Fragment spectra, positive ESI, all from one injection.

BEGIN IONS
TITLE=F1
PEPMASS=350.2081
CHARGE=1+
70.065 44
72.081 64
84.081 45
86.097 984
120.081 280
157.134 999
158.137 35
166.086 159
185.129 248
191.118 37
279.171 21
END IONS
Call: Likely formula C18H27N3O4 ([M+H]+, ion C18H28N3O4+). Class: Polypeptides. RT 3.0 min.
Possible structures for C18H27N3O4 [M+H]+ (probability): Ala-Ile-Phe, CCC(C)C(NC(=O)C(C)N)C(=O)NC(Cc1ccccc1)C(=O)O (8%); Leu-Ala-Phe, CC(C)CC(N)C(=O)NC(C)C(=O)NC(Cc1ccccc1)C(=O)O (5%); something else (87%)
Peaks: m/z 185.129 C9H17N2O2+; m/z 166.086 C9H12NO2+; m/z 157.134 C8H17N2O+; m/z 120.081 C8H10N+; m/z 86.097 C5H12N+; m/z 84.081 C5H10N+; m/z 72.081 C4H10N+; m/z 70.065 C4H8N+

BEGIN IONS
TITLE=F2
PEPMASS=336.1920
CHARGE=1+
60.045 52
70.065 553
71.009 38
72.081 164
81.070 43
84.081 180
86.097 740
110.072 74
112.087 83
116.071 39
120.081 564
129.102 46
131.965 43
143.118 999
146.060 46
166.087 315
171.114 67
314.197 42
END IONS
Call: [M+H]+ of C17H25N3O4; a weak lead is Gly-Leu-Phe, CC(C)CC(NC(=O)CN)C(=O)NC(Cc1ccccc1)C(=O)O or something close to it. RT 3.0 min.
Possible structures for C17H25N3O4 [M+H]+ (probability): Gly-Ile-Phe, CCC(C)C(NC(=O)CN)C(=O)NC(Cc1ccccc1)C(=O)O (22%); Gly-Leu-Phe, CC(C)CC(NC(=O)CN)C(=O)NC(Cc1ccccc1)C(=O)O (19%); something else (59%)
Peaks: m/z 171.114 C8H15N2O2+; m/z 166.087 C9H12NO2+; m/z 146.060 C9H8NO+; m/z 143.118 C7H15N2O+; m/z 129.102 C6H13N2O+; m/z 120.081 C8H10N+; m/z 112.087 C5H10N3+; m/z 110.072 C5H8N3+; m/z 86.097 C5H12N+; m/z 84.081 C5H10N+; m/z 81.070 C6H9+; m/z 72.081 C4H10N+; m/z 70.065 C4H8N+; m/z 60.045 C2H6NO+

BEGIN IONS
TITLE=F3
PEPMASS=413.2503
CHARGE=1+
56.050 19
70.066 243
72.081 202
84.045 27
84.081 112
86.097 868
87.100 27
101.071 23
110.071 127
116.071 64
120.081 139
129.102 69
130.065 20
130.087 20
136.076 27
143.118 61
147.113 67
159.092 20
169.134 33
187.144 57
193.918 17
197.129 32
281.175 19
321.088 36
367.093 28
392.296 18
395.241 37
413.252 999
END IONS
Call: Tentative formulas, best first: C18H33N6O5+ (score 0.44, explains 91%). Small ions: 147.113 C6H15N2O2+, 143.118 C7H15N2O+, 129.102 C6H13N2O+, 120.081 C8H10N+, 116.071 C5H10NO2+, 110.071 C5H8N3+, 86.097 C5H12N+, 84.081 C5H10N+, 72.081 C4H10N+, 70.066 C4H8N+. Commonly read as 120.081 (phenylalanine immonium), 86.097 (leucine or isoleucine immonium), 70.066 (proline immonium), though other structures fit. RT 3.0 min.

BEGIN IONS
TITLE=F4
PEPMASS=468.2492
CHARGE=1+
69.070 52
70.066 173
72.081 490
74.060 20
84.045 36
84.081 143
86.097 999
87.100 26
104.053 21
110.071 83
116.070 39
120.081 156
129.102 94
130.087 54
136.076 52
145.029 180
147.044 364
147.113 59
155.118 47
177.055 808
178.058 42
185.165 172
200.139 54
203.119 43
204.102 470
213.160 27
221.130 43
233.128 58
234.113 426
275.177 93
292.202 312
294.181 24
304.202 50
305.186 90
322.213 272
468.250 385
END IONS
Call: [M+H]+ of C26H33N3O5; a weak lead is COc1cc(C=CC(=O)N(CCCCN)CCCNC(=O)C=Cc2ccc(O)cc2)ccc1O or something close to it. Class: Cinnamic acids and derivatives. RT 3.0 min.
Possible structures for C26H33N3O5 [M+H]+ (probability): COc1cc(C=CC(=O)N(CCCCN)CCCNC(=O)C=Cc2ccc(O)cc2)ccc1O (8%); COc1cc(C=CC(=O)NCCCCNCCCNC(=O)C=Cc2ccc(O)cc2)ccc1O (7%); COc1cc(C=CC(=O)NCCCN(CCCCN)C(=O)C=Cc2ccc(O)cc2)ccc1O (6%); COc1cc(C=CC(=O)NCCCNCCCCNC(=O)C=Cc2ccc(O)cc2)ccc1O (6%); something else (73%)
Peaks: m/z 468.250 C26H34N3O5+ precursor; m/z 322.213 C17H28N3O3+; m/z 305.186 C17H25N2O3+; m/z 304.202 C17H26N3O2+; m/z 292.202 C16H26N3O2+; m/z 275.177 C16H23N2O2+; m/z 234.113 C13H16NO3+; m/z 233.128 C13H17N2O2+; m/z 204.102 C12H14NO2+; m/z 203.119 C12H15N2O+; m/z 200.139 C9H18N3O2+; m/z 185.165 C10H21N2O+; m/z 177.055 C10H9O3+; m/z 155.118 C8H15N2O+; m/z 147.113 C6H15N2O2+; m/z 147.044 C9H7O2+; m/z 145.029 C9H5O2+; m/z 136.076 C8H10NO+; m/z 130.087 C6H12NO2+; m/z 129.102 C6H13N2O+; m/z 120.081 C8H10N+; m/z 110.071 C5H8N3+; m/z 86.097 C5H12N+; m/z 84.081 C5H10N+; m/z 72.081 C4H10N+; m/z 70.066 C4H8N+; m/z 69.070 C5H9+

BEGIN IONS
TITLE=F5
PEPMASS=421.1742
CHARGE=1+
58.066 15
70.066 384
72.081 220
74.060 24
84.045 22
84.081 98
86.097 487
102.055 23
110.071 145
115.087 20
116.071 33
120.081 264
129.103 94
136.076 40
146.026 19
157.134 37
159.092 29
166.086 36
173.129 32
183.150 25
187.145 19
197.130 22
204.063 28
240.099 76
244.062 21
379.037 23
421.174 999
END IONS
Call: Small ions: 159.092 C10H11N2+, 157.134 C8H17N2O+, 136.076 C8H10NO+, 129.103 C6H13N2O+, 120.081 C8H10N+, 116.071 C5H10NO2+, 110.071 C5H8N3+, 86.097 C5H12N+, 84.081 C5H10N+, 72.081 C4H10N+, 70.066 C4H8N+. Commonly read as 120.081 (phenylalanine immonium), 110.071 (histidine immonium), 86.097 (leucine or isoleucine immonium), though other structures fit. RT 3.0 min.

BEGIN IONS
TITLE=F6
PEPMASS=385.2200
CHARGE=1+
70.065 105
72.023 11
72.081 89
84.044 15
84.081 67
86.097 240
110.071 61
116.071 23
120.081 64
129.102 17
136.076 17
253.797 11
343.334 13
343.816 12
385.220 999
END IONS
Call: Tentative formulas, best first: C16H29N6O5+ (score 0.15, explains 85%). Small ions: 136.076 C8H10NO+, 129.102 C6H13N2O+, 120.081 C8H10N+, 116.071 C5H10NO2+, 110.071 C5H8N3+, 86.097 C5H12N+, 84.081 C5H10N+, 84.044 C4H6NO+, 72.081 C4H10N+, 70.065 C4H8N+. Commonly read as 120.081 (phenylalanine immonium), 110.071 (histidine immonium), 86.097 (leucine or isoleucine immonium), though other structures fit. RT 3.0 min.

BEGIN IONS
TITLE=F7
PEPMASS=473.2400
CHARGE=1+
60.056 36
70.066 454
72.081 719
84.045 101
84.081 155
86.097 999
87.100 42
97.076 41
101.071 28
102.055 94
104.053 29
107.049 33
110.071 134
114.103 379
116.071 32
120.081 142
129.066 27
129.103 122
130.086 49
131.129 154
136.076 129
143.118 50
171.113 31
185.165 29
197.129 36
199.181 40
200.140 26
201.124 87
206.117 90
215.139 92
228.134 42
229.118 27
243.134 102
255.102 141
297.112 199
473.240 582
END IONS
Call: Tentative composition C24H33N4O6+. Another ion of the same compound would help confirm this. RT 3.0 min.
Peaks: m/z 473.240 C24H33N4O6+ precursor; m/z 297.112 C18H17O4+; m/z 255.102 C16H15O3+; m/z 243.134 C11H19N2O4+; m/z 228.134 C10H18N3O3+; m/z 215.139 C10H19N2O3+; m/z 206.117 C12H16NO2+; m/z 201.124 C9H17N2O3+; m/z 199.181 C11H23N2O+; m/z 143.118 C7H15N2O+; m/z 136.076 C8H10NO+; m/z 131.129 C5H15N4+; m/z 130.086 C6H12NO2+; m/z 129.103 C6H13N2O+; m/z 120.081 C8H10N+; m/z 114.103 C5H12N3+; m/z 110.071 C5H8N3+; m/z 102.055 C4H8NO2+; m/z 97.076 C5H9N2+; m/z 86.097 C5H12N+; m/z 84.081 C5H10N+; m/z 84.045 C4H6NO+; m/z 72.081 C4H10N+; m/z 70.066 C4H8N+

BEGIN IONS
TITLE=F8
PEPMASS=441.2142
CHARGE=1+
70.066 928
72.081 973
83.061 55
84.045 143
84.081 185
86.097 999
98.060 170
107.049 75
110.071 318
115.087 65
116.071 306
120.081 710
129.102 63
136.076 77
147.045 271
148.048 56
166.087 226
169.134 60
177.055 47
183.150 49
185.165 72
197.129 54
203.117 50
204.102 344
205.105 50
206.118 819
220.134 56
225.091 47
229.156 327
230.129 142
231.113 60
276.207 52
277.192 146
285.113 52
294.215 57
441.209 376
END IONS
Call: Tentative composition C23H29N4O5+. This scan alone may not settle the call. RT 3.0 min.
Peaks: m/z 285.113 C17H17O4+; m/z 277.192 C16H25N2O2+; m/z 231.113 C13H15N2O2+; m/z 230.129 C13H16N3O+; m/z 229.156 C11H21N2O3+; m/z 225.091 C15H13O2+; m/z 220.134 C13H18NO2+; m/z 206.118 C12H16NO2+; m/z 204.102 C12H14NO2+; m/z 203.117 C12H15N2O+; m/z 197.129 C10H17N2O2+; m/z 185.165 C10H21N2O+; m/z 183.150 C10H19N2O+; m/z 177.055 C10H9O3+; m/z 169.134 C9H17N2O+; m/z 166.087 C9H12NO2+; m/z 147.045 C9H7O2+; m/z 136.076 C8H10NO+; m/z 129.102 C6H13N2O+; m/z 120.081 C8H10N+; m/z 116.071 C5H10NO2+; m/z 115.087 C5H11N2O+; m/z 110.071 C5H8N3+; m/z 107.049 C7H7O+; m/z 98.060 C5H8NO+; m/z 86.097 C5H12N+; m/z 84.081 C5H10N+; m/z 84.045 C4H6NO+; m/z 83.061 C4H7N2+; m/z 72.081 C4H10N+; m/z 70.066 C4H8N+

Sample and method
Organism: Mus musculus
Mass spectrometer: Q Exactive
Sample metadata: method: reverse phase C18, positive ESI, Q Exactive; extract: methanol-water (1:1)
Title: ABX 3D Mouse Plates 1-16
Accession: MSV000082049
